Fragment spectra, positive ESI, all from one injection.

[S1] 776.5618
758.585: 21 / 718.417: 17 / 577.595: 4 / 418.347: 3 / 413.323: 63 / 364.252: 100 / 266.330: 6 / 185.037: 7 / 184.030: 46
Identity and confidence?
Ion formula probably C45H79NO7P+. Eluted at 1259 s.

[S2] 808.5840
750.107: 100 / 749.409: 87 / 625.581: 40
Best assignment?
The ion is C44H84NNaO8P+. A better scan would help confirm this. Some main peaks are unassigned, so the spectrum may be mixed. Eluted at 1241 s.

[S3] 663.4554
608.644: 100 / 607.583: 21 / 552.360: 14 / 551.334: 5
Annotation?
The ion is C42H64O4P+. A better scan would help confirm this. Some main peaks are unassigned, so the spectrum may be mixed. Eluted at 1277 s.

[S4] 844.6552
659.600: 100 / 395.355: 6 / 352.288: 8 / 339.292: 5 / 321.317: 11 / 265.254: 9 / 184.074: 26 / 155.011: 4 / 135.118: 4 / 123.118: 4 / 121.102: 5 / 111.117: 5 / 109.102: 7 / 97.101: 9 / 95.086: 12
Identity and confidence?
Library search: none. No confident formula. By mass alone: 121.102 C9H13+, 109.102 C8H13+, 97.101 C7H13+, 95.086 C7H11+. Eluted at 1252 s.

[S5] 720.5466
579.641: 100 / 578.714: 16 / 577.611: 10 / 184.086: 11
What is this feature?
Ion formula probably C39H77NO8P+. The selected precursor is its M+2 isotope peak. Eluted at 1267 s.

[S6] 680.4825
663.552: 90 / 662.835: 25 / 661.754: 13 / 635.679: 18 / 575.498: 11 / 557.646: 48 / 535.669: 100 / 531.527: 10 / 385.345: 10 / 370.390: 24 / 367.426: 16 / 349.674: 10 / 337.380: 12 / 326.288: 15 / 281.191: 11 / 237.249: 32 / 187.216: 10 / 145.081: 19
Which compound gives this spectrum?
Ion formula probably C42H67NO4P+. This ion alone may not settle the call. Some main peaks are unassigned, so the spectrum may be mixed. Eluted at 1282 s.

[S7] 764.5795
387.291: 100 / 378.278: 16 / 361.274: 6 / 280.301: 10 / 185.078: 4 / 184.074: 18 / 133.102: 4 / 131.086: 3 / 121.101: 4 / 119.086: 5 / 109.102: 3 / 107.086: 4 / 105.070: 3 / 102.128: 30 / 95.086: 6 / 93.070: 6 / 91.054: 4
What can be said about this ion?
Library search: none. No confident formula. By mass alone: 102.128 C6H16N+, 95.086 C7H11+, 93.070 C7H9+. Eluted at 1279 s.

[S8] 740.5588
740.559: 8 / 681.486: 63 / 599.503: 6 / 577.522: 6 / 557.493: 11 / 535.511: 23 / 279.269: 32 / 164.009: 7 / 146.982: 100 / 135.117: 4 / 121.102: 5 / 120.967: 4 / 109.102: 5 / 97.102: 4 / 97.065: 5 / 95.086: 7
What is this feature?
C40H80NNaO7P+; most likely C40H80NO7P as [M+Na]+. No structure assigned. Likely class: Glycerophospholipids. Confidence 0.88. Eluted at 1281 s.
Peak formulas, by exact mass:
95.086 C7H11+
97.065 C6H9O+
109.102 C8H13+
121.102 C9H13+
135.117 C10H15+
146.982 C2H5NaO4P+
164.009 C2H8NNaO4P+
279.269 C19H35O+
535.511 C35H67O3+
557.493 C35H66NaO3+ (loss of C5H14NO4P)
577.522 C37H69O4+ (loss of C3H11NNaO3P)
681.486 C37H71NaO7P+ (loss of C3H9N)
740.559 precursor

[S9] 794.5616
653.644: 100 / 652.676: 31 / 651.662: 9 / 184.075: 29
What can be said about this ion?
Ion formula probably C45H79NO8P+. The selected precursor is its M+2 isotope peak. Eluted at 1245 s.

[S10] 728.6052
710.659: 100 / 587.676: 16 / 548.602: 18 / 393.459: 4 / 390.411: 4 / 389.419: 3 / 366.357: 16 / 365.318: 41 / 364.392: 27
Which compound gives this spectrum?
Ion formula probably C42H82NO8+. A better scan would help confirm this. Some main peaks are unassigned, so the spectrum may be mixed. Eluted at 1270 s.

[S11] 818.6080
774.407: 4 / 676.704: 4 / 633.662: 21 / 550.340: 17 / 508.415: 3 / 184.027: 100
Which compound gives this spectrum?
Ion formula probably C48H85NO7P+. A better scan would help confirm this. Eluted at 1271 s.

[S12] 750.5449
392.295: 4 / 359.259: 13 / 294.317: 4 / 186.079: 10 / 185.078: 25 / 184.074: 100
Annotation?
Ion formula probably C43H77NO7P+. Confidence 0.82. Eluted at 1256 s.
Peak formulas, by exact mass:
184.074 C5H15NO4P+
294.317 C20H40N+
359.259 C23H35O3+
392.295 C27H38NO+

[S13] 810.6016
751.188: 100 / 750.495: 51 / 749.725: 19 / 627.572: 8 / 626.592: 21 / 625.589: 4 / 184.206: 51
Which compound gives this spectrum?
Ion formula probably C46H85NO8P+. A better scan would help confirm this. Some main peaks are unassigned, so the spectrum may be mixed. Eluted at 1246 s.

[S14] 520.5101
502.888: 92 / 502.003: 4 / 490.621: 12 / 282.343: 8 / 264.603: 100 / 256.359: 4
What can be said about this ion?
Ion formula probably C34H66NO2+. Some main peaks are unassigned, so the spectrum may be mixed. Eluted at 1254 s.

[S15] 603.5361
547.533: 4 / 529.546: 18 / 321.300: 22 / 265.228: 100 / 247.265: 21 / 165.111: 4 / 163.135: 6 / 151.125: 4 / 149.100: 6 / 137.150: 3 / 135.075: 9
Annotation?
Ion formula probably C39H71O4+. A better scan would help confirm this. Some main peaks are unassigned, so the spectrum may be mixed. Eluted at 1263 s.

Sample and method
Organism: Homo sapiens
MS platform: LTQ Orbitrap Velos
Preparation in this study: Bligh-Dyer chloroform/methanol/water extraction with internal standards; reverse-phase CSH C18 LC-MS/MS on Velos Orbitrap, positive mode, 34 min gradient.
Sample: strain: HEK293T; treatment: GFP plasmid; time: 48 h; material: cells
Study: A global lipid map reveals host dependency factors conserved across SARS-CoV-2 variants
